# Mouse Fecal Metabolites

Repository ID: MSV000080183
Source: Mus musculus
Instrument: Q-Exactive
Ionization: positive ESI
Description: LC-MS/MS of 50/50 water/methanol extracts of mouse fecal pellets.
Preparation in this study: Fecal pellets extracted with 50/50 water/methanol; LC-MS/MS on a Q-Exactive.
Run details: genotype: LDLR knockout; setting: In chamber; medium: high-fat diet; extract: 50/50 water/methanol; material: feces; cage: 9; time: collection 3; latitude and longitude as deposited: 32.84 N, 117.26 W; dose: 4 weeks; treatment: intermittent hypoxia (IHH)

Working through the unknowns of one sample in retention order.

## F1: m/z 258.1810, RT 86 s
strong (>30%): 72.0810 [C4H10N+] 86.0965 [C5H12N+] 84.0809 [C5H10N+] 70.0656 [C4H8N+] 129.1024 [C6H13N2O+] 147.1135 [C6H15N2O2+]
medium (5-30%): 110.0724 130.0880 84.0451 [C4H6NO+] 120.0819 [C8H10N+] 104.1080 [C5H14NO+] 136.0771 234.9526 74.0607 [C3H8NO+] 143.1191 [C7H15N2O+] 55.0550 [C4H7+] 191.0511 88.0400 [C3H6NO2+] 87.0952 69.0707 [C5H9+]
weak (<5%): 150.0257 150.0139 85.9988
Annotation?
Likely formula C12H23N3O3 ([M+H]+, ion C12H24N3O3+). A better scan would help confirm this. Confidence 0.73.

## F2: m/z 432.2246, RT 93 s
strong (>30%): 110.0714 [C5H8N3+] 86.0965 [C5H12N+]
medium (5-30%): 273.1339 [C14H17N4O2+] 301.1290 [C15H17N4O3+] 70.0654 [C4H8N+] 136.0759 [C8H10NO+] 72.0810 [C4H10N+] 104.0529 122.0715 [C6H8N3+] 173.1311 228.1162 102.0559 [C4H8NO2+] 111.0759 129.1040 116.0722 217.1221 [C14H17O2+] 84.0452 [C4H6NO+] 138.0680 201.1265 [C14H17O+] 203.1049 74.0609 [C3H8NO+] 187.1099 187.0731 132.1034
weak (<5%): 295.1679 233.1517 221.1159 302.1360
Identity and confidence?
[M+H]+ of C21H29N5O5; a weak lead is CCC(C)C(NC(=O)C(Cc1ccc(O)cc1)NC(=O)C(N)Cc1cnc[nH]1)C(=O)O or something close to it. Class: Polypeptides. Confidence 0.52.
Candidates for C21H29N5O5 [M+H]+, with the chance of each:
- CCC(C)C(NC(=O)C(Cc1ccc(O)cc1)NC(=O)C(N)Cc1cnc[nH]1)C(=O)O: 0.06
- CC(C)CC(NC(=O)C(Cc1ccc(O)cc1)NC(=O)C(N)Cc1cnc[nH]1)C(=O)O: 0.06
- not listed: 0.88

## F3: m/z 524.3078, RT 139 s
strong (>30%): 524.3062 [C23H43N5NaO7+ (precursor)] 86.0965 [C5H12N+] 377.2522 70.0654 [C4H8N+] 72.0811 [C4H10N+]
medium (5-30%): 310.1734 120.0809 [C8H10N+] 136.0762 [C8H10NO+] 462.3055 [C22H41N5NaO4+ (loss of CH2O3)] 110.0714 [C5H8N3+] 423.2588 378.2620 84.0816 [C5H10N+] 116.0720 264.1719 129.1039 84.0452 [C4H6NO+] 74.0608 [C3H8NO+] 407.1102 102.0561 [C4H8NO2+] 405.2553 [C17H38N2NaO7+] 229.1573 215.1429 [C15H19O+]
weak (<5%): 463.3100 211.1088 197.1305 159.0791 173.1304
Which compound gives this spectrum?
Likely formula C23H43N5O7 ([M+Na]+, ion C23H43N5NaO7+). Class: Carboxylic acids and derivatives. This ion alone may not settle the call. Confidence 0.89.

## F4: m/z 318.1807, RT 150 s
strong (>30%): 86.0965 [C5H12N+] 72.0811 [C4H10N+] 70.0655 [C4H8N+] 188.0710 [C11H10NO2+] 159.0916 [C10H11N2+]
medium (5-30%): 205.0974 [C11H13N2O2+] 274.1550 [C15H20N3O2+ (loss of C2H4O)] 120.0809 [C8H10N+] 149.0965 [C10H13O+] 126.0219 229.0896 81.0707 [C6H9+] 301.1577 84.0817 [C5H10N+] 121.0663 107.0867 [C8H11+] 93.0709 [C7H9+] 133.1030 118.0876 299.2049 147.1176 [C11H15+] 128.1087 136.0775 130.0669 109.1023 [C8H13+] 123.0455 119.0872 95.0865 [C7H11+]
Which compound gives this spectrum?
Ion formula probably C17H24N3O3+. Confidence 0.70.

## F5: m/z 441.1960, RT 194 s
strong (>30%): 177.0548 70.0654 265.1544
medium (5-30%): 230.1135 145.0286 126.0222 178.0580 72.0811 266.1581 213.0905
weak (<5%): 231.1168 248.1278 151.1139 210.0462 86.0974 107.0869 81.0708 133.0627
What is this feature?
Fragments with one fitting formula: 72.0811 C4H10N+, 70.0654 C4H8N+. Often a marker: 70.0654 (proline immonium); isomers are possible. Formula: undetermined. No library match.

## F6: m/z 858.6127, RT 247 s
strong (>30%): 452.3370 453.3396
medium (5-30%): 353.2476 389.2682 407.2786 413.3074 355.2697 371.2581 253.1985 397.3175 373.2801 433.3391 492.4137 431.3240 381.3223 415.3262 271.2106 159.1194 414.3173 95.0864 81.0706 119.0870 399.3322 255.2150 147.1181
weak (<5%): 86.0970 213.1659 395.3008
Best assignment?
Fragments with one fitting formula: 95.0864 C7H11+, 81.0706 C6H9+. Formula: undetermined. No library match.

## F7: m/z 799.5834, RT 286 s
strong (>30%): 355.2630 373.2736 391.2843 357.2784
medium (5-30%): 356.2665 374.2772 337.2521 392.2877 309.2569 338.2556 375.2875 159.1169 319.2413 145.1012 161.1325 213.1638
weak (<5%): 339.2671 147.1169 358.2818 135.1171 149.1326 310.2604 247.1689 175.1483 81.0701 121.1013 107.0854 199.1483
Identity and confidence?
Fragments with one fitting formula: 161.1325 C12H17+, 159.1169 C12H15+, 145.1012 C11H13+. Formula: undetermined. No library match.

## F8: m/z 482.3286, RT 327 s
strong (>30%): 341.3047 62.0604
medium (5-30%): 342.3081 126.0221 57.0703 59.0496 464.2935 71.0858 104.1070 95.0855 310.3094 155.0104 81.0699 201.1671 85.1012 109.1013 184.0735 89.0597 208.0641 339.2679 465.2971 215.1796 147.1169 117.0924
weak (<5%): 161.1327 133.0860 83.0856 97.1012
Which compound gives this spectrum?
Fragments with one fitting formula: 147.1169 C11H15+, 109.1013 C8H13+, 104.1070 C5H14NO+, 95.0855 C7H11+, 89.0597 C4H9O2+, 85.1012 C6H13+, 81.0699 C6H9+, 71.0858 C5H11+, 62.0604 C2H8NO+, 59.0496 C3H7O+, 57.0703 C4H9+. Tentative formulas, best first: C27H48NO4S+ 0.44. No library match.

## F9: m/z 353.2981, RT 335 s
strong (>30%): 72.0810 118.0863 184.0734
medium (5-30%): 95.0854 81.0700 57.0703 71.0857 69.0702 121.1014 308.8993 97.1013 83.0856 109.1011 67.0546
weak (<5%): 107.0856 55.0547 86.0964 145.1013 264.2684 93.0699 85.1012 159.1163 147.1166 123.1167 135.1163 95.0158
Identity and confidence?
Fragments with one fitting formula: 121.1014 C9H13+, 118.0863 C5H12NO2+, 109.1011 C8H13+, 97.1013 C7H13+, 95.0854 C7H11+, 83.0856 C6H11+, 81.0700 C6H9+, 72.0810 C4H10N+, 71.0857 C5H11+, 69.0702 C5H9+, 67.0546 C5H7+, 57.0703 C4H9+. Formula: undetermined. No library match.
